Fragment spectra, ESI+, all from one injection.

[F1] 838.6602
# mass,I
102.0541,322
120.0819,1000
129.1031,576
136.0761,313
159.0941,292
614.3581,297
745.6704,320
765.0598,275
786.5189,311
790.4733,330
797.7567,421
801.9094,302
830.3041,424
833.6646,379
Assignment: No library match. Formula: undetermined. Small ions: 136.0761 C8H10NO+, 129.1031 C6H13N2O+. Commonly read as 136.0761 (tyrosine immonium), though other structures fit. The spectrum may be mixed. RT = 11.0 min CE 15.

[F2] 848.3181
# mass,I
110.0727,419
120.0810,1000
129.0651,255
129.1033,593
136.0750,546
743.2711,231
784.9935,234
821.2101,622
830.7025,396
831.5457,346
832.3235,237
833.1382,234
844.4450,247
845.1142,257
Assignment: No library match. Formula: undetermined. Small ions: 129.0651 C5H9N2O2+, 120.0810 C8H10N+. Commonly read as 120.0810 (phenylalanine immonium), though other structures fit. The spectrum may be mixed. RT = 11.0 min CE 15.

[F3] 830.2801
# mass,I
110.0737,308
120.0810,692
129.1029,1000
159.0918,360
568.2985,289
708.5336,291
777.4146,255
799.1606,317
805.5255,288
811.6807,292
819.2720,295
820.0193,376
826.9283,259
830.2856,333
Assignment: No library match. Formula: undetermined. Small ions: 159.0918 C10H11N2+, 129.1029 C6H13N2O+, 120.0810 C8H10N+. Commonly read as 159.0918 (tryptophan immonium), 120.0810 (phenylalanine immonium), though other structures fit. The spectrum may be mixed. RT = 11.1 min CE 15.

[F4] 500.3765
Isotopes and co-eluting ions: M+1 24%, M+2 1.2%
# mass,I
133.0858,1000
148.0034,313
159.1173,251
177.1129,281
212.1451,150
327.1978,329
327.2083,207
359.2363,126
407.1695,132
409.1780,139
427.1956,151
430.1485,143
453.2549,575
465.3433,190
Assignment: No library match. Formula: undetermined. Neutral losses: H2O + NH3 to 465.3433. Small ions: 159.1173 C12H15+. RT = 11.1 min CE 15.

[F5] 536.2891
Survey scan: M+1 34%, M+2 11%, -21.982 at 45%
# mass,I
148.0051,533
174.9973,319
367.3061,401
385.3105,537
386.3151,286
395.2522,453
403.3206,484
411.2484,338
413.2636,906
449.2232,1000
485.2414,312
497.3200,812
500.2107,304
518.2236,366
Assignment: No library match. Formula: undetermined. RT = 11.2 min CE 15.

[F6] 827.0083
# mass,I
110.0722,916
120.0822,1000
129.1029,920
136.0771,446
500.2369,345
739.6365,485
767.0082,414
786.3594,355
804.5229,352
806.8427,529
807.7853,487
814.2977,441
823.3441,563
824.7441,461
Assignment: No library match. Formula: undetermined. Small ions: 129.1029 C6H13N2O+. The spectrum may be mixed. RT = 11.2 min CE 15.

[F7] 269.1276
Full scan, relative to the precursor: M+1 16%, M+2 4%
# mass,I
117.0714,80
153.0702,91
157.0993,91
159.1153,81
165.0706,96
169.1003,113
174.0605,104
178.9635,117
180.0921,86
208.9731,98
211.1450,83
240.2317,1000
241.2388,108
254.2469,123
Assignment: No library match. Formula: undetermined. RT = 11.4 min CE 15.

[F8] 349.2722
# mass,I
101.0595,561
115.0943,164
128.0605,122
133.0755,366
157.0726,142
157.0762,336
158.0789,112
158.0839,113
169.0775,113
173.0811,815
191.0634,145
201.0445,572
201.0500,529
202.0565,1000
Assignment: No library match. Formula: undetermined. Small ions: 133.0755 C8H9N2+. The spectrum may be mixed. RT = 11.7 min CE 15.

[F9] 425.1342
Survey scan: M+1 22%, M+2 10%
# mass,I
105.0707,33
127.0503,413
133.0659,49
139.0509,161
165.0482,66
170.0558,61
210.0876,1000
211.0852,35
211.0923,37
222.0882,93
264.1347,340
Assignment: Best ion formula, uncertain: C22H26KO6+. This ion alone may not settle the call. RT = 11.7 min CE 15.

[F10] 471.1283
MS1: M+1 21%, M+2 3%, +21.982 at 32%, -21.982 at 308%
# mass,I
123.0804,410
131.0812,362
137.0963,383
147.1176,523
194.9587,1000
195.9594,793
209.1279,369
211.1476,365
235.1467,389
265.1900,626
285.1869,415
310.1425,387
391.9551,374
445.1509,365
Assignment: Best ion formula, uncertain: C19H30NaO8P2+. This ion alone may not settle the call. RT = 11.8 min CE 15.

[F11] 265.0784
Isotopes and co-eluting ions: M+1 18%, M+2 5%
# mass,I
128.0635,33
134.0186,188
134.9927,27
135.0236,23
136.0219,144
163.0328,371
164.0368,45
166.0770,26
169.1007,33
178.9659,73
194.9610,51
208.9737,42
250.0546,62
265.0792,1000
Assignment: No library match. Tentative formulas, best first: C16H13N2S+, score 0.70. If right, neutral C16H12N2S, [M+H]+. Assuming C16H13N2S+: peaks explained: 163.0328 C8H7N2S+, 136.0219 C7H6NS+. RT = 12.0 min CE 15.

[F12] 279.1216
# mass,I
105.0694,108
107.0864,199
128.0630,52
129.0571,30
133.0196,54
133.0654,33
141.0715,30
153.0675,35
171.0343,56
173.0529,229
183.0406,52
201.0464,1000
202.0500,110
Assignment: Best ion formula, uncertain: C15H19O5+. Much of the strong signal is not assigned to this ion. The spectrum may be mixed. RT = 12.0 min CE 15.

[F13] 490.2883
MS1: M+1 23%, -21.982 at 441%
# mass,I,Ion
125.0000,103,C2H6O4P+
184.0733,1000,C5H15NO4P+
Assignment: A weak lead: LPC 16:3, C24H44NO7P, [M+H]+. Estimated probability 0.85. RT = 12.3 min CE 15.

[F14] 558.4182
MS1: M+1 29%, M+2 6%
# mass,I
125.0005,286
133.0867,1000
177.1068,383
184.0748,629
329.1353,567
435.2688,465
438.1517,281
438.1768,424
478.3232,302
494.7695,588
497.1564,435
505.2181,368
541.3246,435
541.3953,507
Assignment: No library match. Formula: undetermined. Neutral losses: NH3 to 541.3953. Small ions: 133.0867 C6H13O3+. Commonly read as 133.0867 (polyethylene glycol unit), though other structures fit. RT = 12.4 min CE 15.

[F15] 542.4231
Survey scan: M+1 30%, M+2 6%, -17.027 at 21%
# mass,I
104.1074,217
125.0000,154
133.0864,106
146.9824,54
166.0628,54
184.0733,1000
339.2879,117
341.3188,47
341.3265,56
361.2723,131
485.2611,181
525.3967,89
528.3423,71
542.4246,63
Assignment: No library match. Formula: undetermined. Small ions: 133.0864 C6H13O3+, 104.1074 C5H14NO+. Commonly read as 104.1074 (choline), though other structures fit. RT = 12.9 min CE 15.

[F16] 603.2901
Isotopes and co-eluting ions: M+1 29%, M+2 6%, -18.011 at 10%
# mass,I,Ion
105.0703,154,C8H9+
119.0862,153,C9H11+
133.1015,186,C10H13+
155.0106,523,C3H8O5P+
171.1169,168,C13H15+
185.1322,181,C14H17+
189.1635,167,C14H21+
203.1790,163,C15H23+
269.2256,839,C20H29+
270.2287,182,
287.2361,1000,C20H31O+
288.2397,196,
361.2725,377,C23H37O3+
603.2900,160,C29H48O11P+ precursor
Assignment: Best ion formula, uncertain: C29H48O11P+. Estimated probability 0.73. RT = 13.1 min CE 15.

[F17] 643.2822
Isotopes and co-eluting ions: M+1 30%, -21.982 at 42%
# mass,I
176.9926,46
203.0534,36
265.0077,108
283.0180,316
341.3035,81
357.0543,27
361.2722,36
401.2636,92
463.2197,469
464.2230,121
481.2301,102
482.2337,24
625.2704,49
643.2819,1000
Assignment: The ion is C29H49NaO12P+. RT = 13.1 min CE 15.

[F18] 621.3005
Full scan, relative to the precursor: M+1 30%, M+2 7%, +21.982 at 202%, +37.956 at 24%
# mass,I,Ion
131.0855,117,C10H11+
133.1015,136,C10H13+
171.1167,122,C13H15+
184.0734,203,C9H12O4+•
185.1332,133,C14H17+
189.1638,141,C14H21+
203.1794,159,C15H23+
243.2098,143,C18H27+
245.2260,116,C18H29+
269.2256,774,C20H29+
270.2293,193,
287.2366,461,C20H31O+
361.2723,1000,C23H37O3+
362.2756,225,
Assignment: A weak lead: LPI 20:4, C29H49O12P, [M+H]+. Estimated probability 0.64. RT = 13.2 min CE 15.

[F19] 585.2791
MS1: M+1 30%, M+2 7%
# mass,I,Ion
105.0695,195,C8H9+
119.0860,188,C9H11+
145.1006,132,C11H13+
155.0088,233,
155.0125,208,
157.1013,135,C12H13+
189.1645,160,C14H21+
193.0167,302,
194.0166,245,
195.0155,209,
269.2260,684,C20H29+
287.2357,297,C20H31O+
361.2730,1000,C23H37O3+
585.2823,194,C29H46O10P+ precursor
Assignment: A weak lead: LPI 20:4, C29H49O12P, [M+H-2H2O]+. Estimated probability 0.53. RT = 13.2 min CE 15.

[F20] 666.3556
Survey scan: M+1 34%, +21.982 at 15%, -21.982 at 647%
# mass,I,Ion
184.0704,67,
184.0761,88,C12H10NO+
283.2621,534,C18H35O2+
286.9875,148,
297.2784,69,C19H37O2+
311.2935,1000,C20H39O2+
312.3001,77,
341.3047,63,C21H41O3+
461.2570,89,
461.2655,67,
485.1981,59,
485.2069,72,
486.2021,119,
666.3570,142,C29H58NNaO12P+ precursor
Assignment: Ion C29H58NNaO12P+, likely [M+Na]+ of C29H58NO12P; structure open. A better scan would help confirm this. Estimated probability 0.90. RT = 13.4 min CE 15.
Possible structures for C29H58NO12P [M+Na]+ (probability): CCCCCCCCCCCCCCCCCC(=O)OCC(O)COP(=O)(O)OCCNCC1(O)OCC(O)C(O)C1O: 10%; CCCCCCCCCCCCCCCCCC(=O)OCC(O)COP(=O)(O)OCCNC1OC(CO)C(O)C(O)C1O (in silico): 4%; CCCCCCCCCCCCCCCCCC(=O)OC(CO)COP(=O)(O)OCCNCC1(O)OCC(O)C(O)C1O: 3%; not listed: 83%

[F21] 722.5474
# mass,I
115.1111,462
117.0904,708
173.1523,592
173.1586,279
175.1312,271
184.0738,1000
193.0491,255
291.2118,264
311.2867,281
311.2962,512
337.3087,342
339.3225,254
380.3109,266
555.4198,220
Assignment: Reads as multiply charged ion. This ion alone may not settle the call. Estimated probability 0.90. The spectrum may be mixed. RT = 13.6 min CE 15.

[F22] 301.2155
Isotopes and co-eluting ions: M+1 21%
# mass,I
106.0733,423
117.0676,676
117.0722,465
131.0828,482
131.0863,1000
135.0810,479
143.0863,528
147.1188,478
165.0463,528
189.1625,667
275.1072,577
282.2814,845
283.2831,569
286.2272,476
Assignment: Best ion formula, uncertain: C20H29O2+. Much of the strong signal is not assigned to this ion. RT = 13.6 min CE 15.

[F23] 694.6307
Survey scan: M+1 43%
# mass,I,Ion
309.2784,562,C20H37O2+
310.2817,123,
311.2938,1000,C20H39O2+
312.2968,191,
694.6304,413,C43H84NO5+ precursor
Assignment: Best ion formula, uncertain: C43H84NO5+. Estimated probability 0.59. RT = 13.7 min CE 15.
Possible structures for C43H84NO5 [M]+ (probability): CCCCCCCCC=CCCCCCCCC(=O)OCC[N+](C)(CCO)CCOC(=O)CCCCCCCCCCCCCCCCC: 48%; not listed: 52%

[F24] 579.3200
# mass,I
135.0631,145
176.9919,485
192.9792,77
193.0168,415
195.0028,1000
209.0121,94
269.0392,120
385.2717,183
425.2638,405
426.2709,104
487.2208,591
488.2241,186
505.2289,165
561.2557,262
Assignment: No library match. Tentative formulas, best first: C26H51N4O6S2+, score 0.23. The spectrum may be mixed. RT = 13.7 min CE 15.

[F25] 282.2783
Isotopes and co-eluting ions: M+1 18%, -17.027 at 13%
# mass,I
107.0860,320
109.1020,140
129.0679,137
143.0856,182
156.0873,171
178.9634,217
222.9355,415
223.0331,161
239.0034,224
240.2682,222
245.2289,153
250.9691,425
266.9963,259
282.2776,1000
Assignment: Best ion formula, uncertain: C18H36NO+. This spectrum alone may not be enough to confirm it. Much of the strong signal is not assigned to this ion. RT = 13.8 min CE 15.

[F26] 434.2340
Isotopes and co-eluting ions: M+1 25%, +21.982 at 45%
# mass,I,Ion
105.0703,596,C8H9+
117.0702,560,C9H9+
129.0705,665,C10H9+
131.0856,1000,C10H11+
133.1014,446,C10H13+
143.0853,571,C11H11+
145.1017,683,C11H13+
157.1011,470,C12H13+
159.1165,496,C12H15+
171.1166,535,C13H15+
173.1333,459,C13H17+
267.2094,544,C20H27+
281.2253,711,C21H29+
309.2198,551,C22H29O+
Assignment: A weak lead: FA 22:7 amide of taurine, C24H35NO4S, [M+H]+. Estimated probability 0.86. RT = 13.9 min CE 15.

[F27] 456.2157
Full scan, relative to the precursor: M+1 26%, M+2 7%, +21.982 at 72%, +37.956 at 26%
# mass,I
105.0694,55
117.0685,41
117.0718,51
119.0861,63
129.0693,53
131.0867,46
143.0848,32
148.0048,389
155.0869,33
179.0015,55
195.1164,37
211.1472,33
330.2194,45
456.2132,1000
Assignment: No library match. Formula: undetermined. Small ions: 143.0848 C11H11+, 129.0693 C10H9+, 119.0861 C9H11+, 105.0694 C8H9+. RT = 14.0 min CE 15.

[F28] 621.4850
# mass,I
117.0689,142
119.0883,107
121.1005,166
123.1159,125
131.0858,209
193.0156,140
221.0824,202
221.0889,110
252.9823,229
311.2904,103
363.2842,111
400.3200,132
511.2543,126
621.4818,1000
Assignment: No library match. Formula: undetermined. Small ions: 131.0858 C10H11+, 121.1005 C9H13+. The spectrum may be mixed. RT = 14.1 min CE 15.

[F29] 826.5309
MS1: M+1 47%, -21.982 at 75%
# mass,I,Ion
146.9819,74,C2H5NaO4P+
184.0733,89,
621.4847,75,
622.4868,34,
643.4664,967,
644.4700,427,
645.4721,95,
767.4584,477,C43H69NaO8P+ loss of C3H9N
768.4615,245,C42H68NNaO8P+ loss of C4H10
769.4634,66,
826.5312,1000,C46H78NNaO8P+ precursor
Assignment: Ion C46H78NNaO8P+, likely [M+Na]+ of C46H78NO8P; structure open. Estimated probability 0.88. RT = 14.2 min CE 15.

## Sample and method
Mass spectrometer: Waters SYNAPT G2-S
